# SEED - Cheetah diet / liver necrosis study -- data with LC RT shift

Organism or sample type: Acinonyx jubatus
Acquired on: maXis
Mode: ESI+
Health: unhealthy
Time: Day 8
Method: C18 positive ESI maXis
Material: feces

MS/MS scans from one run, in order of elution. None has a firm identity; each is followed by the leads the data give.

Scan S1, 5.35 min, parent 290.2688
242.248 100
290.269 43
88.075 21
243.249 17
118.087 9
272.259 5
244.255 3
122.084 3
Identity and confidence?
Ion C16H36NO3+, likely [M+H]+ of C16H35NO3; structure open. Estimated probability 0.81.
Peak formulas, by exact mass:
- m/z 88.075 C4H10NO+
- m/z 118.087 C5H12NO2+
- m/z 242.248 C15H32NO+ (loss of CH4O2)
- m/z 272.259 C16H34NO2+ (loss of H2O)
- m/z 290.269 precursor
Chance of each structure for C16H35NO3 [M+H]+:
- N,N-bis(2-hydroxyethyl)dodecan-1-amine oxide, CCCCCCCCCCCC[N+]([O-])(CCO)CCO 0.46
- something else 0.54

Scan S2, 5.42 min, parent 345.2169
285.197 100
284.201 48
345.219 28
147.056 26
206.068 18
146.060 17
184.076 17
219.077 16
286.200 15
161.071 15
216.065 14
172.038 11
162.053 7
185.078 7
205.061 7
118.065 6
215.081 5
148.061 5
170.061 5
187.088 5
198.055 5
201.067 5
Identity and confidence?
Ion C20H29N2O3+, likely [M+H]+ of C20H28N2O3; structure open. Estimated probability 0.84.
Peak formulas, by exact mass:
- m/z 118.065 C8H8N+
- m/z 146.060 C9H8NO+
- m/z 147.056 C8H7N2O+
- m/z 161.071 C9H9N2O+
- m/z 170.061 C11H8NO+
- m/z 184.076 C12H10NO+
- m/z 187.088 C11H11N2O+
- m/z 205.061 C10H9N2O3+
- m/z 206.068 C10H10N2O3+•
- m/z 216.065 C12H10NO3+
- m/z 219.077 C11H11N2O3+
- m/z 284.201 C19H26NO+ (loss of CH3NO2)
- m/z 285.197 C18H25N2O+ (loss of C2H4O2)
- m/z 345.219 precursor

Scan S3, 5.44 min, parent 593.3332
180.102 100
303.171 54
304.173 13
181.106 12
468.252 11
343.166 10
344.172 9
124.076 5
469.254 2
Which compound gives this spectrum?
[M+H]+ of C33H44N4O6; best candidate, uncertain: Urobilinogen, CCC1=C(C)C(Cc2[nH]c(Cc3[nH]c(CC4NC(=O)C(C)=C4CC)c(C)c3CCC(=O)O)c(CCC(=O)O)c2C)NC1=O. Estimated probability 0.65.
Peak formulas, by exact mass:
- m/z 124.076 C7H10NO+
- m/z 180.102 C10H14NO2+
- m/z 303.171 C17H23N2O3+
- m/z 343.166 C19H23N2O4+
Chance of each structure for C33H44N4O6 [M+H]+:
- Urobilinogen, CCC1=C(C)C(Cc2[nH]c(Cc3[nH]c(CC4NC(=O)C(C)=C4CC)c(C)c3CCC(=O)O)c(CCC(=O)O)c2C)NC1=O 0.65
- CCC1=C(C)C(Cc2[nH]c(Cc3[nH]c(CC4NC(=O)C(CC)=C4C)c(C)c3CCC(=O)O)c(CCC(=O)O)c2C)NC1=O 0.06
- something else 0.29

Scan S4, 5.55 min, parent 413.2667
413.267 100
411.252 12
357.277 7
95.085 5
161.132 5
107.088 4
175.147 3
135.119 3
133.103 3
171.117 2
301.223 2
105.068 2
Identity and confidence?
Best ion formula, uncertain: C24H38NaO4+.

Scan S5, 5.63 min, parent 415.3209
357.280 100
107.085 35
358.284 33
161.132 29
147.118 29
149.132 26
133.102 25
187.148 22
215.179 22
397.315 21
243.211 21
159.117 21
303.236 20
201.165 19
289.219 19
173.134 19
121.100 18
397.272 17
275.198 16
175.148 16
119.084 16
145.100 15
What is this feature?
Ion C27H43O3+, likely [M+H-2H2O]+ of C27H46O5; structure open. This scan alone may not settle the call. Estimated probability 0.78.
Peak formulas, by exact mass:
- m/z 107.085 C8H11+
- m/z 133.102 C10H13+
- m/z 147.118 C11H15+
- m/z 149.132 C11H17+
- m/z 159.117 C12H15+
- m/z 161.132 C12H17+
- m/z 175.148 C13H19+
- m/z 187.148 C14H19+
- m/z 243.211 C18H27+
- m/z 357.280 C24H37O2+ (loss of C3H6O)
Chance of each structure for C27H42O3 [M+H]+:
- diosgenin, CC1CCC2(OC1)OC1CC3C4CC=C5CC(O)CCC5(C)C4CCC3(C)C1C2C 0.18
- CC(CCCC(C)C1CCC2C3=CC=C4CC(O)CCC4(C)C3CCC21C)C(=O)O 0.04
- something else 0.78

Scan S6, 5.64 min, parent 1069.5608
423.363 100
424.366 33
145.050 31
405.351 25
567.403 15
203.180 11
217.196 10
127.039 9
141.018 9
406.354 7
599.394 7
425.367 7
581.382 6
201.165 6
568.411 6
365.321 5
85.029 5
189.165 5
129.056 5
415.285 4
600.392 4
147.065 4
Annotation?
[M+H]+ of C54H84O21; probably Soyasaponin bg, CC1=C(O)C(=O)CC(OC2CC(C)(C)CC3C4=CCC5C6(C)CCC(OC7OC(C(=O)O)C(O)C(O)C7OC7OC(CO)C(O)C(O)C7OC7OC(C)C(O)C(O)C7O)C(C)(CO)C6CCC5(C)C4(C)CCC23C)O1 or a near isomer. Estimated probability 0.71.
Peak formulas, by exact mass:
- m/z 85.029 C4H5O2+
- m/z 127.039 C6H7O3+
- m/z 141.018 C6H5O4+
- m/z 145.050 C6H9O4+
- m/z 147.065 C6H11O4+
- m/z 189.165 C14H21+
- m/z 203.180 C15H23+
- m/z 217.196 C16H25+
- m/z 365.321 C27H41+
- m/z 405.351 C30H45+
- m/z 415.285 C26H39O4+
- m/z 423.363 C30H47O+
- m/z 599.394 C36H55O7+
Chance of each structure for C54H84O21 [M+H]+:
- Soyasaponin bg, CC1=C(O)C(=O)CC(OC2CC(C)(C)CC3C4=CCC5C6(C)CCC(OC7OC(C(=O)O)C(O)C(O)C7OC7OC(CO)C(O)C(O)C7OC7OC(C)C(O)C(O)C7O)C(C)(CO)C6CCC5(C)C4(C)CCC23C)O1 0.71
- something else 0.29

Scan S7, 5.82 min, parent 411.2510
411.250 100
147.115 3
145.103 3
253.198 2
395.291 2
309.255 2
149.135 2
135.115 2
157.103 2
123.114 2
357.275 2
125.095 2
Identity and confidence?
Best ion formula, uncertain: C24H36NaO4+.

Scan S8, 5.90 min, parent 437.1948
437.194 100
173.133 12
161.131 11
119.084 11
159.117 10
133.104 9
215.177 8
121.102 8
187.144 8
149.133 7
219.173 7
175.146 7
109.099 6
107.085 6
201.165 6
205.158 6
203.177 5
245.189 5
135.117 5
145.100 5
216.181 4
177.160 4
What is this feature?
Best ion formula, uncertain: C24H30NaO6+. This scan alone may not settle the call. Estimated probability 0.81.
Peak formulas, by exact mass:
- m/z 107.085 C8H11+
- m/z 121.102 C9H13+
- m/z 135.117 C10H15+
- m/z 149.133 C11H17+
- m/z 159.117 C12H15+
- m/z 173.133 C13H17+
- m/z 245.189 C17H25O+
- m/z 437.194 precursor
